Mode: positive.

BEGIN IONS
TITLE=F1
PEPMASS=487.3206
133.0867 30 C6H13O3+
177.1153 10
184.8700 8
213.2184 10 C14H29O+
239.1500 21 C10H23O6+
270.7852 9
407.3376 100 C22H47O6+
408.3446 22
409.3350 13
485.2669 8
END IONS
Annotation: Ion formula probably C24H48NaO8+. This ion alone may not settle the call. Elutes at 6.5 min.

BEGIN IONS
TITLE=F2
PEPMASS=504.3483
133.0838 15 C6H13O3+
177.1112 9 C8H17O4+
359.2058 11 C16H32NaO7+
407.3366 100 C22H47O6+
408.3393 33
424.3631 45
425.3672 18
485.3418 28
486.3505 7
502.3671 7
END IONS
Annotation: Ion formula probably C24H51NNaO8+. This ion alone may not settle the call. Elutes at 6.5 min.

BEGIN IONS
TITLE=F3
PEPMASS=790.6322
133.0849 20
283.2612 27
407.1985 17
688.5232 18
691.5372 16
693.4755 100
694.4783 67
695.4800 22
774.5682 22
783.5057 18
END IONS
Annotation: Ion formula probably C44H89NO8P+. Elutes at 6.7 min.

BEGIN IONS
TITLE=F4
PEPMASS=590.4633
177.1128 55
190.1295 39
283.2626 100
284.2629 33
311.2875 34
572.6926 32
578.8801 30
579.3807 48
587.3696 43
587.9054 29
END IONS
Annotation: Ion formula probably C32H64NO8+. Elutes at 7.3 min.

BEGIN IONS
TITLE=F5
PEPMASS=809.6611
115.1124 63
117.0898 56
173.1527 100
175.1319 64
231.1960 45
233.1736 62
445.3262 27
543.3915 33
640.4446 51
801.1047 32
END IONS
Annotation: Ion formula probably C56H86N2Na+. This ion alone may not settle the call. Elutes at 9.2 min.

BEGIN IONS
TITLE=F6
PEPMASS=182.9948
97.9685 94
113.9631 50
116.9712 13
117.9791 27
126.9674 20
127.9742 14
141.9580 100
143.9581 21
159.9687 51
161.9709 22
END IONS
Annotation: Likely inorganic or metal-containing ion. Elutes at 9.9 min.

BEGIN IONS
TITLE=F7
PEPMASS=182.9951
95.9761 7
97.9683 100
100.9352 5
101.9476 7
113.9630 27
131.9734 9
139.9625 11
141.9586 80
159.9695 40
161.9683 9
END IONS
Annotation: Likely inorganic or metal-containing ion. Elutes at 10.0 min.

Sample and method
Species: Homo sapiens
Mass spectrometer: maXis
Material: skin swab
Project: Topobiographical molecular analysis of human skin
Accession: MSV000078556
